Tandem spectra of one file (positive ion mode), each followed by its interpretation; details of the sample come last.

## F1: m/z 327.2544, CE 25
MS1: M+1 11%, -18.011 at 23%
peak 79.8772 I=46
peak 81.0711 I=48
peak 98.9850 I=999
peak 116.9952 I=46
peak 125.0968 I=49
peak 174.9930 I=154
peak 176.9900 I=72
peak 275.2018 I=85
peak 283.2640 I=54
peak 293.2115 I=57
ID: Ion formula C19H35O4+; adduct and structure open. A better scan would help confirm this. Much of the strong signal is not assigned to this ion. It comes off at 317 s.

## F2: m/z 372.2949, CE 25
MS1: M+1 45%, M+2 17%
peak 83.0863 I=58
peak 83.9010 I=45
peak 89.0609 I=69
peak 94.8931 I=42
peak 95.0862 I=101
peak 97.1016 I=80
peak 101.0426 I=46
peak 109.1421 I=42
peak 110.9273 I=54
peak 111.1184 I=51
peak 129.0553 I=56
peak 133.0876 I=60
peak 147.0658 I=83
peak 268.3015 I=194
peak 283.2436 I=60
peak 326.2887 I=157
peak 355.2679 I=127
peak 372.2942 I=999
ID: Assigned ions: 268.3015 C18H38N+, 111.1184 C8H15+, 101.0426 C5H9S+, 97.1016 C7H13+, 95.0862 C7H11+, 83.0863 C6H11+. Ion C21H42NO2S+, likely [M+H]+ of C21H41NO2S; structure open. It comes off at 317 s.

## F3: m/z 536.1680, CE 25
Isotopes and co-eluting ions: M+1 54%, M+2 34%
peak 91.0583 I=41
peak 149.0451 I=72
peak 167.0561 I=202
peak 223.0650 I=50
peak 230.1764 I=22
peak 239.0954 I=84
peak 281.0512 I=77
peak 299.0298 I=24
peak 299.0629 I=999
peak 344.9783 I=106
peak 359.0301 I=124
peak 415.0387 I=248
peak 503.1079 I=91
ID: Likely siloxane background ion. Confidence 0.95. It comes off at 316 s.

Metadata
Organism or sample type: Mus musculus
Instrument: Thermo Q Exactive Plus Orbitrap
Study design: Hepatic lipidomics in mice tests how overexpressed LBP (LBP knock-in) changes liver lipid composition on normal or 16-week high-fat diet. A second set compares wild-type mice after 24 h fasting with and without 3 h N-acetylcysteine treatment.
This injection: method: positive mode, reversed phase C18; treatment: normal diet; material: liver; genotype: wild type; time: 16 weeks
Title: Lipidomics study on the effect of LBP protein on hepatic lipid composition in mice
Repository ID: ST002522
